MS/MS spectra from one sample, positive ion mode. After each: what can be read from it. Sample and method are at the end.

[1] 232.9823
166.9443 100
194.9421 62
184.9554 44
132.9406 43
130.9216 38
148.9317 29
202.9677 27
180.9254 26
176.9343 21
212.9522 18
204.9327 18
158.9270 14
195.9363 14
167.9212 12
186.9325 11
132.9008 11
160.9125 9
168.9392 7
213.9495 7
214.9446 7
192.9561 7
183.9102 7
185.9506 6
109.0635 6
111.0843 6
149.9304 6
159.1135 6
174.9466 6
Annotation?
Likely inorganic or metal-containing ion. Estimated probability 0.80. Retention time: 0.6 min.

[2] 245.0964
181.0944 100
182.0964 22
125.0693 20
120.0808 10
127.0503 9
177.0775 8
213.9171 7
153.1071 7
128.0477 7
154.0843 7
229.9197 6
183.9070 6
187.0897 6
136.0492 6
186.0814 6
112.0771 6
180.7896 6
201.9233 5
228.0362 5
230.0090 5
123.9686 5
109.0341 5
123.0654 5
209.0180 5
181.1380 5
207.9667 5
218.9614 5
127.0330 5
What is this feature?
Tentative composition C10H17N2O3S+. A better scan would help confirm this. Much of the strong signal is not assigned to this ion. Retention time: 7.9 min.

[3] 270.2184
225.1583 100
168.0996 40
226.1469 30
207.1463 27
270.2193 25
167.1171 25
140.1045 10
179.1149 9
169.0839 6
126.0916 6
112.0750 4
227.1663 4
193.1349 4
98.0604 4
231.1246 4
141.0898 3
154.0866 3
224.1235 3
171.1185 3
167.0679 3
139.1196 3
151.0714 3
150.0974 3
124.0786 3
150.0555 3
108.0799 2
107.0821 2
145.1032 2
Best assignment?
Neutral losses: C2H7N to 225.1583. Tentative composition C14H28N3O2+. Estimated probability 0.86. Retention time: 12.7 min.

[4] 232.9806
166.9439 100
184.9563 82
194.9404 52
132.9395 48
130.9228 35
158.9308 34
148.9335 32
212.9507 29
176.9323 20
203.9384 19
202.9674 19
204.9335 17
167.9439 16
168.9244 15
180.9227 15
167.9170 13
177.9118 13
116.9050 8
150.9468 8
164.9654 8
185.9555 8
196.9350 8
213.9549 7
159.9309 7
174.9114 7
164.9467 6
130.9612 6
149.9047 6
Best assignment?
Likely inorganic or metal-containing ion. Estimated probability 0.80. Retention time: 18.0 min.

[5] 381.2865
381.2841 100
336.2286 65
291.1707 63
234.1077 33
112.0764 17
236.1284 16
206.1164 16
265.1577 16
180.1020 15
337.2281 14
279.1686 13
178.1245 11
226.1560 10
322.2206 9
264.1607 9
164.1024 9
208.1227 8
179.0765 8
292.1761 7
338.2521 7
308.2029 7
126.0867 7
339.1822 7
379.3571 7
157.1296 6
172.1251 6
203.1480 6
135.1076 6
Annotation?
Neutral losses: C2H7N to 336.2286. Tentative composition C20H37N4O3+. A better scan would help confirm this. Estimated probability 0.73. Retention time: 20.1 min.

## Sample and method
Species: Pseudoalteromonas sp. with Staphylococcus aureus
Mass spectrometer: maXis
This injection: extract: ethyl acetate; treatment: co-culture with Staphylococcus aureus; medium: M1 agar; strain: CO348
Title: Pseudoalteromonas sp. genome mining.
